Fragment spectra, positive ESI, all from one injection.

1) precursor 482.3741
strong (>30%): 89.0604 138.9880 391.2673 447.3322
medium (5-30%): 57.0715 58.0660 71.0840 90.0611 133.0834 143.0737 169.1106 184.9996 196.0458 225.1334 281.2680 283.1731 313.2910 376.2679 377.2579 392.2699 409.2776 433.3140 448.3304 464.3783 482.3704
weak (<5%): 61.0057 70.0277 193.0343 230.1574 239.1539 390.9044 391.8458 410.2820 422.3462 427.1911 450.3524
Losses from the precursor: H2O + NH3 to 447.3322. Ion formula probably C24H52NO8+. The call may need more than this one scan. Some main peaks are unassigned, so the spectrum may be mixed. Observed at 17.5 min.

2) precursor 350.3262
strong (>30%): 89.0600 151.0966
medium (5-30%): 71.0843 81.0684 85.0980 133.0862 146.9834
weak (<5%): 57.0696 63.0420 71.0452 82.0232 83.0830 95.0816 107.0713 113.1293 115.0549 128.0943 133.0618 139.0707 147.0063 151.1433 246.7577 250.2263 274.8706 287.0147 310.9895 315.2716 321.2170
[M+NH4]+ of C19H40O4; probably 2-[2-(2-tridecoxyethoxy)ethoxy]ethanol, CCCCCCCCCCCCCOCCOCCOCCO or a near isomer. Confidence 0.71. Observed at 17.6 min.
Ranked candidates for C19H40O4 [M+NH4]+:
2-[2-(2-tridecoxyethoxy)ethoxy]ethanol, CCCCCCCCCCCCCOCCOCCOCCO (71%)
other (29%)

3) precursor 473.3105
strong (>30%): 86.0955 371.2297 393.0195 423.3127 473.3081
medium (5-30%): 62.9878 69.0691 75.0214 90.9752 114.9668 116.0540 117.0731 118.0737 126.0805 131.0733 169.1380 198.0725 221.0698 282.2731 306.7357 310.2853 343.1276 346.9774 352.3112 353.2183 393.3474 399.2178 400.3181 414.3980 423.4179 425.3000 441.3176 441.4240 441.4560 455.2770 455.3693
No annotation. Observed at 17.6 min.

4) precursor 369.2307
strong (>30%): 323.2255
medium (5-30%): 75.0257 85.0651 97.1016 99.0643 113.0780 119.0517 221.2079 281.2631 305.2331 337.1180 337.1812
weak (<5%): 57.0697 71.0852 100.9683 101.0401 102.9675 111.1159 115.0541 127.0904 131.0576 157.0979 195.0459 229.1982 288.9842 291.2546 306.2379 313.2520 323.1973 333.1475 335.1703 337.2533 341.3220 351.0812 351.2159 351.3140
Losses from the precursor: CH2O2 to 323.2255. Observed at 17.7 min.

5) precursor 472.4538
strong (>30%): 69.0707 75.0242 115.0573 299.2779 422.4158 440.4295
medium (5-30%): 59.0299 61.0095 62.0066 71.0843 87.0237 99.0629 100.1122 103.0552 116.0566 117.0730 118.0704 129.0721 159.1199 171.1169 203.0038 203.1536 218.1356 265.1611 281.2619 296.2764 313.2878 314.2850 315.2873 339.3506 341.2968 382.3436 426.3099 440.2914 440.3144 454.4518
Losses from the precursor: CH4O to 440.4295. Observed at 17.7 min.

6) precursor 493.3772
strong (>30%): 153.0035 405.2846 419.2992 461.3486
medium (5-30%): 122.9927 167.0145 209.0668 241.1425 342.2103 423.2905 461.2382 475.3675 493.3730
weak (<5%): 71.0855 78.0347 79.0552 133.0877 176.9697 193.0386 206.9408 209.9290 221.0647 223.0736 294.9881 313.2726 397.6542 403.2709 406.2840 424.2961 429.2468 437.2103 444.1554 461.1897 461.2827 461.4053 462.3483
Losses from the precursor: H2O to 475.3675, CH4O to 461.3486. Observed at 17.7 min.

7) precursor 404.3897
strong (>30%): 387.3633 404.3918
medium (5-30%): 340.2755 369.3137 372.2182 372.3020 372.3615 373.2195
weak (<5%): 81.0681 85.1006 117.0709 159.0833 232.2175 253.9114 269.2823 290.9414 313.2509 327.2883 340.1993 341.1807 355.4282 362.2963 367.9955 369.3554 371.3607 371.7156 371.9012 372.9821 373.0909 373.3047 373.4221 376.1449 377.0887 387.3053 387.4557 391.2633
Losses from the precursor: NH3 to 387.3633, CH4O to 372.3615. Ion formula probably C27H50NO+. Confidence 0.59. Observed at 17.5 min.
Ranked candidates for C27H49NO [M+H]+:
CC(C)CCCC(C)C1CCC2C3CC(N)C4CC(O)CCC4(C)C3CCC12C (38%)
CC(C)CCCC(C)C1CCC2C3C(N)CC4CC(O)CCC4(C)C3CCC12C (10%)
other (52%)

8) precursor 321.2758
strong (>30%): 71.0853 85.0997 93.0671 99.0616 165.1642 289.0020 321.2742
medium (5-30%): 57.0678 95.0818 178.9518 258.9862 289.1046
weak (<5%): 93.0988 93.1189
No confident match or formula. Observed at 17.6 min.

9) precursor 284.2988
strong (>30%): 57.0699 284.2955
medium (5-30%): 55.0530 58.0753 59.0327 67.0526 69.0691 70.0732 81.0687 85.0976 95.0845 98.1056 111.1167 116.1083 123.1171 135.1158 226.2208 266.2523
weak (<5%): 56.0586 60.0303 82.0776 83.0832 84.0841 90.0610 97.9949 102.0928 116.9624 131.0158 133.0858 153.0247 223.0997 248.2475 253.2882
Unknown. Observed at 17.6 min.

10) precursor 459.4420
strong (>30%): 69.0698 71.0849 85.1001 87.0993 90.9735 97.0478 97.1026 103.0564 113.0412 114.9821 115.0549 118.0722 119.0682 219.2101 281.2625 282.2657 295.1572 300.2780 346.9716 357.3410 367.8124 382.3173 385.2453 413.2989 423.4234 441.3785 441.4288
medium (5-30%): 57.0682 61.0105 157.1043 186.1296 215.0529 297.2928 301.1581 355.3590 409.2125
Losses from the precursor: H2O to 441.4288, 2 H2O to 423.4234. Observed at 17.8 min.

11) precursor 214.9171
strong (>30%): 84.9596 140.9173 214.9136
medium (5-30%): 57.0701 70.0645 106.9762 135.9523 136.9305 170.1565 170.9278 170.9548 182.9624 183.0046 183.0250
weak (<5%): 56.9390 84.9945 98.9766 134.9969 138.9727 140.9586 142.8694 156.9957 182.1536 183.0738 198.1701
Reads as inorganic or metal-containing ion. A better scan would help confirm this. Confidence 0.74. Observed at 17.9 min.

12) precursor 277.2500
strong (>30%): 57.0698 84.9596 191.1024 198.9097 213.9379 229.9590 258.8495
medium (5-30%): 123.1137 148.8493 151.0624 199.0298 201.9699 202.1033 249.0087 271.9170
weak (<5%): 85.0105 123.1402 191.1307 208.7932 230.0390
Ion formula probably C17H34NaO+. Another ion of the same compound would help confirm this. Some main peaks are unassigned, so the spectrum may be mixed. Observed at 17.8 min.

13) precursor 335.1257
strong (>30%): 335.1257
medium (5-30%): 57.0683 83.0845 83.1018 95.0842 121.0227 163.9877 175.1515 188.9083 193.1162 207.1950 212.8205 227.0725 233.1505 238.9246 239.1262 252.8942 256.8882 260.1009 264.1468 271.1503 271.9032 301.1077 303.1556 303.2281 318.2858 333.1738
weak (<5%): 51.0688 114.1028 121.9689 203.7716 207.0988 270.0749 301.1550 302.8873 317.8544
No annotation. Observed at 17.8 min.

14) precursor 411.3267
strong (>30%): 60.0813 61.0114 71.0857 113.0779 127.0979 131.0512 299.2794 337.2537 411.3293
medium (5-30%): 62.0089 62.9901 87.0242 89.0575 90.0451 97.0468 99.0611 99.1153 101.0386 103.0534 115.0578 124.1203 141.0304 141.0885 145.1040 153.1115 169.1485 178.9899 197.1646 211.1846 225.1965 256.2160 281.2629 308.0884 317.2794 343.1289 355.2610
Losses from the precursor: C4H8 to 355.2610. Observed at 17.5 min.

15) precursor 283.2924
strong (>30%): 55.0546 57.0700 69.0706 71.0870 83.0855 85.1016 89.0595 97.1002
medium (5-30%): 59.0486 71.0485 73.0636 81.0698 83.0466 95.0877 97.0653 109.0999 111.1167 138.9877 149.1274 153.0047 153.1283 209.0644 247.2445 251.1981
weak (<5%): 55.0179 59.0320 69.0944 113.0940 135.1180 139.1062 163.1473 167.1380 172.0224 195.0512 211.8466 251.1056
Unknown. Observed at 17.7 min.

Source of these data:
MS platform: 6545 Q-TOF LC/MS
Sample metadata: run type: blank
Dataset: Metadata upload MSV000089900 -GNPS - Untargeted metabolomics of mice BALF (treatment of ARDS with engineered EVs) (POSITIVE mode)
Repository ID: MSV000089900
